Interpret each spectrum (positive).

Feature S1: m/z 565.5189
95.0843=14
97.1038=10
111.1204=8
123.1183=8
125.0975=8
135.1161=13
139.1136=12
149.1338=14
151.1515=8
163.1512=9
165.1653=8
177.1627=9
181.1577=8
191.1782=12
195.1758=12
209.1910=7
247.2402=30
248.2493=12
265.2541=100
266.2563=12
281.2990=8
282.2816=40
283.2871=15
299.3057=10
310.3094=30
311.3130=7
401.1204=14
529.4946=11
Best ion formula, uncertain: C36H69O4+. Another ion of the same compound would help confirm this. tR 10.9 min.

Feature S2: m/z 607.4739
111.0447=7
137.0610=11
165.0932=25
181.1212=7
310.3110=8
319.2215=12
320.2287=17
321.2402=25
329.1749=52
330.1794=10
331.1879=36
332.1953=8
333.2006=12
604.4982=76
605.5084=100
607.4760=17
Best ion formula, uncertain: C38H64NaO4+. A better scan would help confirm this. tR 11.3 min.

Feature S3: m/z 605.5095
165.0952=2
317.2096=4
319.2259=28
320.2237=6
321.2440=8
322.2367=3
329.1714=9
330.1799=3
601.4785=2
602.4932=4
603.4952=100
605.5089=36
Candidate ion formulas, none certain: C33H69N2O7+ 0.16. tR 11.3 min.

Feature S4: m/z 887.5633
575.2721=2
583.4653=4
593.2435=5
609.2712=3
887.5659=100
Best ion formula, uncertain: C55H73N4O6+. The selected precursor is its M+2 isotope peak. Confidence 0.71. tR 12.4 min.

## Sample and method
Source given for the study: food metagenome
Mass spectrometer: maXis
Preparation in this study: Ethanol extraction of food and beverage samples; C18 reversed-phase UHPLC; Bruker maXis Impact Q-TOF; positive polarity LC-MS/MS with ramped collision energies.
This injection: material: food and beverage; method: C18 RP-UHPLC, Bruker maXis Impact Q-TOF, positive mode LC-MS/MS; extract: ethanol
Data set: Global Foodomics dataset 3500
Keywords: food
Repository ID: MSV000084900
